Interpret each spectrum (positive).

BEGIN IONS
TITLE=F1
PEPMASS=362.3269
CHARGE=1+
57.0704 49 C4H9+
67.0547 58 C5H7+
69.0701 30 C5H9+
71.0858 14 C5H11+
81.0701 54 C6H9+
83.0856 34 C6H11+
91.0541 14 C7H7+
93.0698 17 C7H9+
95.0856 43 C7H11+
97.1013 46 C7H13+
99.0807 17 C6H11O+
105.0698 11 C8H9+
107.0856 36 C8H11+
109.1011 79 C8H13+
119.0858 17 C9H11+
121.1013 28 C9H13+
125.0958 53 C8H13O+
133.1012 16 C10H13+
135.1171 12 C10H15+
147.1171 14 C11H15+
149.0236 32
149.1325 15 C11H17+
153.0912 15 C9H13O2+
155.1068 54 C9H15O2+
159.1171 10 C12H15+
167.0703 48
173.1173 100 C9H17O3+
187.1330 81 C10H19O3+
187.1484 11 C14H19+
203.1279 44
227.1635 10
263.2351 12
277.2163 50
281.1428 16
281.2465 13 C18H33O2+
309.2410 13
END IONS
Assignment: Likely formula C20H40O4 ([M+NH4]+, ion C20H44NO4+). This scan alone may not settle the call. RT 4.5 min.

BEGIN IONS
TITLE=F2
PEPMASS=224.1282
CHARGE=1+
58.0656 15 C3H8N+
60.0812 8 C3H10N+
72.9375 2
73.0288 11 C3H5O2+
79.0544 11 C6H7+
81.0701 6 C6H9+
89.0599 6
91.0547 2 C7H7+
93.0701 25 C7H9+
95.0856 9 C7H11+
109.1013 6 C8H13+
113.9639 31
119.0492 2 C8H7O+
119.0854 2 C9H11+
121.0647 17 C8H9O+
123.0805 2 C8H11O+
123.1171 3 C9H15+
124.0868 6
125.0710 8
131.9742 8
137.9641 2
141.9585 23
149.0234 8
155.9747 13
156.9831 2
159.9692 24
160.9867 2
165.0547 40 C9H9O3+
166.0584 3
170.0960 4 C12H12N+
177.9563 7
184.0934 6
193.0984 9
200.9721 10
202.1041 3
224.1284 100 C12H18NO3+ precursor
END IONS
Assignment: Ion formula probably C12H18NO3+. RT 4.5 min.

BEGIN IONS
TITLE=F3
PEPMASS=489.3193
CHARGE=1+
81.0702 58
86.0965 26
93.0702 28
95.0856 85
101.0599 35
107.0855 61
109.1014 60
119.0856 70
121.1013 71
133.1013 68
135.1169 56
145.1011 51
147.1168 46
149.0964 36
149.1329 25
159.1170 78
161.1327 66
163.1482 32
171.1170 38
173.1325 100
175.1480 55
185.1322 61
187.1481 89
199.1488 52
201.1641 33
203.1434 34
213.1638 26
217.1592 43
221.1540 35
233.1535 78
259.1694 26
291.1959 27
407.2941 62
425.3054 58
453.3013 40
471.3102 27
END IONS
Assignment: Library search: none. Formula: undetermined. Losses from the precursor: H2O to 471.3102, CH2O2 + H2O to 425.3054. By mass alone: 173.1325 C13H17+, 171.1170 C13H15+, 163.1482 C12H19+, 161.1327 C12H17+, 159.1170 C12H15+, 149.1329 C11H17+, 147.1168 C11H15+, 145.1011 C11H13+, 135.1169 C10H15+, 133.1013 C10H13+, 121.1013 C9H13+, 119.0856 C9H11+, 109.1014 C8H13+, 107.0855 C8H11+, 95.0856 C7H11+, 93.0702 C7H9+, 86.0965 C5H12N+, 81.0702 C6H9+. Often a marker: 86.0965 (leucine or isoleucine immonium); isomers are possible. RT 4.6 min.

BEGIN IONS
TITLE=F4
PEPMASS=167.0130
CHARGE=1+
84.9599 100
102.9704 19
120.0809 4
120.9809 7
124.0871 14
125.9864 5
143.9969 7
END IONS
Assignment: Likely calcium adduct ion: CaC5H7N2O2+. RT 4.6 min.

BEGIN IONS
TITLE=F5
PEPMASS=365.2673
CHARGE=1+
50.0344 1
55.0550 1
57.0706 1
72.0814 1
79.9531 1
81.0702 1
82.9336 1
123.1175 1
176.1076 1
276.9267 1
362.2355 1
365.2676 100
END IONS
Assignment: Ion formula probably C22H37O4+. This scan alone may not settle the call. RT 4.7 min.

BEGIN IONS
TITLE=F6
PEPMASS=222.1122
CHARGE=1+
58.0657 42 C3H8N+
67.0545 3 C5H7+
73.0288 21 C3H5O2+
81.0700 10 C6H9+
85.0647 3 C5H9O+
89.0598 12
90.9768 38
91.0541 12 C7H7+
93.0699 7 C7H9+
95.0855 14 C7H11+
99.0806 2 C6H11O+
105.0697 4 C8H9+
107.0853 8 C8H11+
109.1012 3 C8H13+
112.0582 2
119.0493 47 C8H7O+
119.0853 4 C9H11+
120.0521 3
121.1009 5 C9H13+
133.0645 3 C9H9O+
133.1008 4 C10H13+
135.0440 10 C8H7O2+
135.0796 2
135.1164 2 C10H15+
149.0233 13 C8H5O3+
161.1333 2
163.0392 19 C9H7O3+
163.0750 3 C10H11O2+
163.0873 2
163.1475 5
177.0541 5 C10H9O3+
177.0906 2 C11H13O2+
178.1228 40 C11H16NO+
179.1263 4
199.9963 10
222.1126 100 C12H16NO3+ precursor
END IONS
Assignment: Ion formula probably C12H16NO3+. RT 4.6 min.

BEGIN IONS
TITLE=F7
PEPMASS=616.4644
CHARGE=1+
57.0340 8 C3H5O+
59.0497 100 C3H7O+
60.0530 2
99.0805 2
115.0756 4
117.0911 41 C6H13O2+
175.1331 15 C9H19O3+
233.1749 4 C12H25O4+
447.3462 3
END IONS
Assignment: Likely PPG (10), CC(O)COC(C)COC(C)COC(C)COC(C)COC(C)COC(C)COC(C)COC(C)COC(C)CO (C30H62O11, [M+NH4]+). RT 4.6 min.
Possible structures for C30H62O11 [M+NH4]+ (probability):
PPG (10), CC(O)COC(C)COC(C)COC(C)COC(C)COC(C)COC(C)COC(C)COC(C)COC(C)CO (0.81)
CC(O)COC(C)COC(C)COC(C)COC(C)COCC(C)OCC(C)OCC(C)OCC(C)OCC(C)O (0.06)
not listed (0.13)

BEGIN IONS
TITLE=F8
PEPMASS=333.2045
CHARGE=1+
55.0549 2
57.0705 4 C4H9+
67.0547 9 C5H7+
69.0704 3 C5H9+
79.0546 2
81.0701 12 C6H9+
83.0859 3 C6H11+
85.0650 2
85.1015 3 C6H13+
95.0856 11 C7H11+
97.1014 2 C7H13+
105.0338 5 C7H5O+
107.0857 3 C8H11+
109.1013 10 C8H13+
113.0963 5 C7H13O+
121.1014 6 C9H13+
123.1171 5 C9H15+
127.1123 2
133.1015 4 C10H13+
135.1170 6 C10H15+
137.0596 3 C8H9O2+
137.1327 2
149.0600 61 C9H9O2+
150.0635 7
155.1070 5 C9H15O2+
165.0920 4 C10H13O2+
167.0708 4 C9H11O3+
173.1178 9 C9H17O3+
249.1852 3 C16H25O2+
279.2314 13
281.2106 2
298.1615 2
309.6695 9
310.1713 2
315.1936 4 C18H28NaO3+
333.2041 100 C18H30NaO4+ precursor
END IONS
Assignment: Ion formula probably C18H30NaO4+. RT 4.6 min.

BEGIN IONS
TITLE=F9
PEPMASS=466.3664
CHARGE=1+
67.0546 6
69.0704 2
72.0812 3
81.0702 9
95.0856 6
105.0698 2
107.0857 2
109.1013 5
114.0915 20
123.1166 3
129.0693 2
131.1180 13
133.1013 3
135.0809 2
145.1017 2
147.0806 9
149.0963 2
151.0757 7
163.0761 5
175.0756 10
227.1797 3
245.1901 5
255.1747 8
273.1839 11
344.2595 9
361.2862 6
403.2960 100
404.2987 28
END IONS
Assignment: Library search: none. Formula: undetermined. By mass alone: 95.0856 C7H11+, 81.0702 C6H9+, 67.0546 C5H7+. RT 4.6 min.

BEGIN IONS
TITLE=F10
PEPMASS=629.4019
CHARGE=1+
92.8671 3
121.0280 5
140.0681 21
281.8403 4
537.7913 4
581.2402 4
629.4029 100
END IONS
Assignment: The ion is C35H58NaO8+. Another ion of the same compound would help confirm this. RT 4.5 min.

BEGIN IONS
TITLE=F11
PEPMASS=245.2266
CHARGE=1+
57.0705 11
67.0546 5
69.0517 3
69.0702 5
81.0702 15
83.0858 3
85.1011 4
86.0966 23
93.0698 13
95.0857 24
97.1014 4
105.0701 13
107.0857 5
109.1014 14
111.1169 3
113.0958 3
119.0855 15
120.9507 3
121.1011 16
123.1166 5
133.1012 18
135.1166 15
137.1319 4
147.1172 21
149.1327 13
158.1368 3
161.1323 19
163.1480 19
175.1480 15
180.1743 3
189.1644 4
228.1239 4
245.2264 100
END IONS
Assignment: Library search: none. Formula: undetermined. Losses from the precursor: C4H8 to 189.1644. By mass alone: 163.1480 C12H19+, 161.1323 C12H17+, 149.1327 C11H17+, 147.1172 C11H15+, 137.1319 C10H17+, 135.1166 C10H15+, 133.1012 C10H13+, 123.1166 C9H15+, 121.1011 C9H13+, 119.0855 C9H11+, 111.1169 C8H15+, 109.1014 C8H13+, 107.0857 C8H11+, 105.0701 C8H9+, 97.1014 C7H13+, 95.0857 C7H11+, 93.0698 C7H9+, 85.1011 C6H13+, 83.0858 C6H11+, 81.0702 C6H9+, 69.0702 C5H9+, 67.0546 C5H7+, 57.0705 C4H9+. RT 4.5 min.

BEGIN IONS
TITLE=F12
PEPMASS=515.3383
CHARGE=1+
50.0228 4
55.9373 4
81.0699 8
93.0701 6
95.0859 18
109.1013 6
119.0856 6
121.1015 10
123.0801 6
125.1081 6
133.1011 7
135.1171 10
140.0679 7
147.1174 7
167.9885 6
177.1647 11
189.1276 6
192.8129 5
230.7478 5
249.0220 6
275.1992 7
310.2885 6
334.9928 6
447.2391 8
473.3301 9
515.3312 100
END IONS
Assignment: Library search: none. Formula: undetermined. Losses from the precursor: C2H2O to 473.3301. By mass alone: 147.1174 C11H15+, 135.1171 C10H15+, 133.1011 C10H13+, 125.1081 C7H13N2+, 121.1015 C9H13+, 119.0856 C9H11+, 109.1013 C8H13+, 95.0859 C7H11+, 93.0701 C7H9+, 81.0699 C6H9+. RT 4.6 min.

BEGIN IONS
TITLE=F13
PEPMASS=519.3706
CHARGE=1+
66.8831 6
69.0705 7 C5H9+
81.0703 8 C6H9+
93.0699 13 C7H9+
95.0490 8 C6H7O+
109.1016 8 C8H13+
121.1011 8 C9H13+
149.0965 8 C10H13O+
364.9330 7
501.3503 22
519.3683 100 C31H51O6+ precursor
END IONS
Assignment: Ion formula probably C31H51O6+. This scan alone may not settle the call. RT 4.6 min.

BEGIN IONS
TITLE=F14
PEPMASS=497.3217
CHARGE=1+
60.0409 4
67.0545 5 C5H7+
71.0862 5 C5H11+
81.0704 10 C6H9+
93.0702 7 C7H9+
95.0855 11 C7H11+
109.1013 9 C8H13+
115.0761 5 C6H11O2+
121.1014 5 C9H13+
133.1015 5 C10H13+
137.0589 5 C8H9O2+
149.0964 44 C10H13O+
189.1277 8 C13H17O+
268.1054 5
271.1698 6 C18H23O2+
293.2108 5
303.9059 5
314.6961 5
363.8516 5
468.2619 5
497.3275 100 C29H46NaO5+ precursor
END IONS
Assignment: Ion formula probably C29H46NaO5+. This scan alone may not settle the call. RT 4.5 min.

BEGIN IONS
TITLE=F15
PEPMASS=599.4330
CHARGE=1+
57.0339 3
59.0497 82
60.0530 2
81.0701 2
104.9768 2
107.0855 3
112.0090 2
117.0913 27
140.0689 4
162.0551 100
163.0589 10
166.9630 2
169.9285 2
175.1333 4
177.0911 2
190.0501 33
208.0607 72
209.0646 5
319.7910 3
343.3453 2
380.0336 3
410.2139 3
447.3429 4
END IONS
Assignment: Ion formula probably C30H63O11+. Much of the strong signal is not assigned to this ion. RT 4.6 min.

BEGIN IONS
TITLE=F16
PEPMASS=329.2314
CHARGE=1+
67.0547 13 C5H7+
69.0702 8 C5H9+
79.0545 8 C6H7+
81.0702 22 C6H9+
83.0858 6 C6H11+
91.0544 5 C7H7+
93.0700 12 C7H9+
95.0856 19 C7H11+
97.1013 5 C7H13+
107.0857 10 C8H11+
109.1013 14 C8H13+
119.0856 7 C9H11+
121.0285 45 C7H5O2+
121.1013 15 C9H13+
123.1168 5 C9H15+
125.0963 8 C8H13O+
131.0858 5 C10H11+
133.1013 9 C10H13+
135.1169 9 C10H15+
145.1013 5 C11H13+
147.1165 9 C11H15+
149.1326 5 C11H17+
153.0912 11 C9H13O2+
159.1172 5 C12H15+
167.1067 9 C10H15O2+
173.1176 5 C9H17O3+
247.2056 5 C17H27O+
257.1900 5 C18H25O+
265.2155 8 C17H29O2+
275.2000 36 C18H27O2+
276.2026 6
277.2163 10
293.2108 100 C18H29O3+
294.2147 19
311.2220 13 C18H31O4+
329.2297 13 C18H33O5+ precursor
END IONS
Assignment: Likely formula C18H32O5 ([M+H]+, ion C18H33O5+). Class: Fatty Acyls. RT 4.5 min.

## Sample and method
Organism: Mus musculus
Acquired on: Q Exactive
Preparation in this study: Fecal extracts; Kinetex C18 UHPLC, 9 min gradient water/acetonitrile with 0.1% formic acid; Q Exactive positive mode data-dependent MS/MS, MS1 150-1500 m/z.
Strain: C57BL/6N
Method: C18 UHPLC, Q Exactive, positive mode
Material: feces
Project: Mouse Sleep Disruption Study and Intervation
